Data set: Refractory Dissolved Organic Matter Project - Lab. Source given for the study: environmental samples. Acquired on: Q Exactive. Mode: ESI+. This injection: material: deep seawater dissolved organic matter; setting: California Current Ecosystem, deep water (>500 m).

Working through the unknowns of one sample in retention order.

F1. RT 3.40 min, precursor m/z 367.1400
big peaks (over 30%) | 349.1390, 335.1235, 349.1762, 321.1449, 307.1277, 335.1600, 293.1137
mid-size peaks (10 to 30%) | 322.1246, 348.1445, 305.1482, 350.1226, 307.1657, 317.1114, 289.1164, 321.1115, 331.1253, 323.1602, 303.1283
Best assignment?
Reads as metal adduct ion. Confidence 0.51.

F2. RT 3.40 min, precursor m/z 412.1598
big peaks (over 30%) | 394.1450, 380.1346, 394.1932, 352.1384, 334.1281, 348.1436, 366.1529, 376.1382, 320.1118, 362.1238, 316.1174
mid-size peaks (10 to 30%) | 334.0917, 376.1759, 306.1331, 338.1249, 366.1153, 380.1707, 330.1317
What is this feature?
Tentative composition C19H26NO9+. A better scan would help confirm this.

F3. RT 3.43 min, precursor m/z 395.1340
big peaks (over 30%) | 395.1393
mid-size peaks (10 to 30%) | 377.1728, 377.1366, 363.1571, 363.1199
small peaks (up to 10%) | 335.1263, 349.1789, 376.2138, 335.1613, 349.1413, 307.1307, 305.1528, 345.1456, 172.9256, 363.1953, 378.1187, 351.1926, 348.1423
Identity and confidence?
Tentative composition C19H23O9+. A better scan would help confirm this.

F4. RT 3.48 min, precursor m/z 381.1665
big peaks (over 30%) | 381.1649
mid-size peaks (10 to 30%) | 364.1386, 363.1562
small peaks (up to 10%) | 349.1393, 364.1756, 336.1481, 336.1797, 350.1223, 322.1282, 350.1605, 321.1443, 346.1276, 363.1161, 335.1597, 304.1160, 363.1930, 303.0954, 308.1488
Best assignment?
Tentative composition C19H21N6O3+. This ion alone may not settle the call.

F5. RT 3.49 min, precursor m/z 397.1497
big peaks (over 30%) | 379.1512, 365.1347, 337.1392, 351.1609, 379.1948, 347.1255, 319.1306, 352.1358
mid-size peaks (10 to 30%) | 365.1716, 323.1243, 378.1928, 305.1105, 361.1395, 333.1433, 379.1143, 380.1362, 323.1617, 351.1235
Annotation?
Reads as metal adduct ion. Confidence 0.71.

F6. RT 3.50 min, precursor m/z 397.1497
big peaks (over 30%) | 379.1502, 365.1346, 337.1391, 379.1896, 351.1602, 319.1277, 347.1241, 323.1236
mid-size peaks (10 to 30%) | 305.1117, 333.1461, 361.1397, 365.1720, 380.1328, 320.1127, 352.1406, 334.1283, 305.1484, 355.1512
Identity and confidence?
Reads as metal adduct ion. Confidence 0.71.

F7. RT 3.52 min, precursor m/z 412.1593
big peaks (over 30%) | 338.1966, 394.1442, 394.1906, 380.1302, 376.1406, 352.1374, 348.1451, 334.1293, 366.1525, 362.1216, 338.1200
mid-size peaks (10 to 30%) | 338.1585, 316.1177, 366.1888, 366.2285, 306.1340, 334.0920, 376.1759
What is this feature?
Tentative composition C19H26NO9+. A better scan would help confirm this.

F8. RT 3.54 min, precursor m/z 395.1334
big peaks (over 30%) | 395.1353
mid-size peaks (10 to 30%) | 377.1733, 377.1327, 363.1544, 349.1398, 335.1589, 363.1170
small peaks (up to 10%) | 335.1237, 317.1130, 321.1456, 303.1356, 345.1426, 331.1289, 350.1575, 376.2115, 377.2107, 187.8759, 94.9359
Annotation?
Tentative composition C19H23O9+. A better scan would help confirm this.

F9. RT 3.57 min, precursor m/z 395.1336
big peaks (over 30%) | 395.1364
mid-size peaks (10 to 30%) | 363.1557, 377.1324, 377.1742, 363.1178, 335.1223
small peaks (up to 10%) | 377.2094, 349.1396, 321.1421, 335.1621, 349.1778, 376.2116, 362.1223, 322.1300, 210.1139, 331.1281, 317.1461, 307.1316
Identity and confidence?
Tentative composition C19H23O9+. A better scan would help confirm this.

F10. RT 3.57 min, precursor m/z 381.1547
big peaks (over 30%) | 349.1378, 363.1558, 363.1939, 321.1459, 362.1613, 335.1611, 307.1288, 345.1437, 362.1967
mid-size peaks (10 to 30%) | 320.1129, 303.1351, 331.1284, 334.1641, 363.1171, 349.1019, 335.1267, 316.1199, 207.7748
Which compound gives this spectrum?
Tentative composition C19H25O8+. A better scan would help confirm this.

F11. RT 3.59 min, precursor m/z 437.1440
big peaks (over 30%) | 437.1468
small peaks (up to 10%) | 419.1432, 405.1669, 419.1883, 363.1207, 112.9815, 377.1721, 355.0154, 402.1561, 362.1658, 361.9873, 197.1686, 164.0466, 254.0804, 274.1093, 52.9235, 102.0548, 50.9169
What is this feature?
Tentative composition C21H25O10+. A better scan would help confirm this.

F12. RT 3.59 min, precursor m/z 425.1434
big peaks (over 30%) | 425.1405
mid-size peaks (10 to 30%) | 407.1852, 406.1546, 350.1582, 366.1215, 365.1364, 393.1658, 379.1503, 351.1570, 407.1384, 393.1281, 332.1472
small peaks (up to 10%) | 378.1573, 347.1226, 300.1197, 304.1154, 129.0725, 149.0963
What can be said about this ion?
Tentative composition C20H25O10+. This ion alone may not settle the call.

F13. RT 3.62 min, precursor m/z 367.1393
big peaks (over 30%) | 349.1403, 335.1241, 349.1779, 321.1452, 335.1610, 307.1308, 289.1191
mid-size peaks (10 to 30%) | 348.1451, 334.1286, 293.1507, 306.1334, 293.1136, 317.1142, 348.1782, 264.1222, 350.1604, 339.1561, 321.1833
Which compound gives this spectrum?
Reads as metal adduct ion. Confidence 0.51.

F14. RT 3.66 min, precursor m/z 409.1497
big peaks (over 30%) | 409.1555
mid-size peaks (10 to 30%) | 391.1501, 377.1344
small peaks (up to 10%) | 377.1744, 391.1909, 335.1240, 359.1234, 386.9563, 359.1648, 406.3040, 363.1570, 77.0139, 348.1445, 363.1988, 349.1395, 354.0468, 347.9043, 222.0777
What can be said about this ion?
Tentative composition C20H25O9+. A better scan would help confirm this.

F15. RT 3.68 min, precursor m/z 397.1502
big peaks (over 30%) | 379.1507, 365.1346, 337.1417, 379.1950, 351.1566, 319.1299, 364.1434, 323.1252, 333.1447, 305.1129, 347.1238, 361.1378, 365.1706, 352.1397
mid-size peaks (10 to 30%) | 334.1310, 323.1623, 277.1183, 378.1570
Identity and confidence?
Reads as metal adduct ion. Confidence 0.71.

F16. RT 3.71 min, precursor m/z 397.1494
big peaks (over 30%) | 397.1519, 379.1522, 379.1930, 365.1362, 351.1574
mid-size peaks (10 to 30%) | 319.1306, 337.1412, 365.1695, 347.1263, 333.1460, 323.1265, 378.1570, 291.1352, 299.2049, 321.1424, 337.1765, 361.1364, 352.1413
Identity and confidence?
Reads as metal adduct ion. Confidence 0.71.

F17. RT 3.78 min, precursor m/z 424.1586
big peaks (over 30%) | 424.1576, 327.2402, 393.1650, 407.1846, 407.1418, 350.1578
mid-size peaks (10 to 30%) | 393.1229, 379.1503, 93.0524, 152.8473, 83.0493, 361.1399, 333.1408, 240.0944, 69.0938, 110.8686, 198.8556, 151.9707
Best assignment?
Losses from the precursor: C2H2O3 to 350.1578. Fragments with one fitting formula: 83.0493 C5H7O+. No formula scored well. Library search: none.

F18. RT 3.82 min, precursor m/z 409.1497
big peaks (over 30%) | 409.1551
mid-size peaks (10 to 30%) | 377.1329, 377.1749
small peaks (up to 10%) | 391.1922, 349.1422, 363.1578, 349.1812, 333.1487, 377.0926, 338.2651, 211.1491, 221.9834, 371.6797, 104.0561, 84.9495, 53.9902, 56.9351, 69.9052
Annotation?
Ion formula C20H25O9+; adduct and structure open. A better scan would help confirm this.

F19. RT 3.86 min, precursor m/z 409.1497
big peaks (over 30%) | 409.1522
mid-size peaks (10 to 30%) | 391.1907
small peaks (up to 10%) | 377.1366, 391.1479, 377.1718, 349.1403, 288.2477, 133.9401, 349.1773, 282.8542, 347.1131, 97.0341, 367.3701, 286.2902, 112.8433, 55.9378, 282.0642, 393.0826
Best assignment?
Ion formula C20H25O9+; adduct and structure open. A better scan would help confirm this.

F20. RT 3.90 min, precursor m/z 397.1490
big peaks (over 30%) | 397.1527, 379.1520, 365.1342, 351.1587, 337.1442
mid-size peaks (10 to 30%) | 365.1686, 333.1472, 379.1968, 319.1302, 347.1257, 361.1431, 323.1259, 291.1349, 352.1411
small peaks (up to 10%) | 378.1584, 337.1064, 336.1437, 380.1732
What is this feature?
Reads as metal adduct ion. Confidence 0.71.

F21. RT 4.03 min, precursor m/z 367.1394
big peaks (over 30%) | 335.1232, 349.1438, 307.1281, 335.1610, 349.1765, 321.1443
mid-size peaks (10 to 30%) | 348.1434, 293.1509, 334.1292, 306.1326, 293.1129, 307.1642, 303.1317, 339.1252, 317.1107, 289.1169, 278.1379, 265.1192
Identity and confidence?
Reads as metal adduct ion. Confidence 0.51.

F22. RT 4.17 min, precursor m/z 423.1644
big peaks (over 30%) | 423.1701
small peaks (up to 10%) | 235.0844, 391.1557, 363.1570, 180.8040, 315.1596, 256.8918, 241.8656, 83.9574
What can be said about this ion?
Ion formula C21H27O9+; adduct and structure open. A better scan would help confirm this.

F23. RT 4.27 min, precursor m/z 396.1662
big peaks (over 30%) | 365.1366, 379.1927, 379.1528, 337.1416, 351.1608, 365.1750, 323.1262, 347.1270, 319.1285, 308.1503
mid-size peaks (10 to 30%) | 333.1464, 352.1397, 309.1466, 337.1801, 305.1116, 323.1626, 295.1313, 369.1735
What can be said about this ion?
No formula scored well. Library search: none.

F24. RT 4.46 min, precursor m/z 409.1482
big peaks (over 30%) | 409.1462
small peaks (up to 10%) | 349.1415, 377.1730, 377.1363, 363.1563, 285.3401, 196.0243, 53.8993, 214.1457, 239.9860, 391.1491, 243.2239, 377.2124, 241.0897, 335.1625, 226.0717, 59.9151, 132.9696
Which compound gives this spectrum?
Ion formula C20H25O9+; adduct and structure open. A better scan would help confirm this.

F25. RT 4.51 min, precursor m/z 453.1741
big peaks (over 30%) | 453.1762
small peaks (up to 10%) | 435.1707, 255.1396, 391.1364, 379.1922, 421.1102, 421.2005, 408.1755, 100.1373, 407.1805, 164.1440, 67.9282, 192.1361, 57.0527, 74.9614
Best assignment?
Tentative composition C22H29O10+. This ion alone may not settle the call.
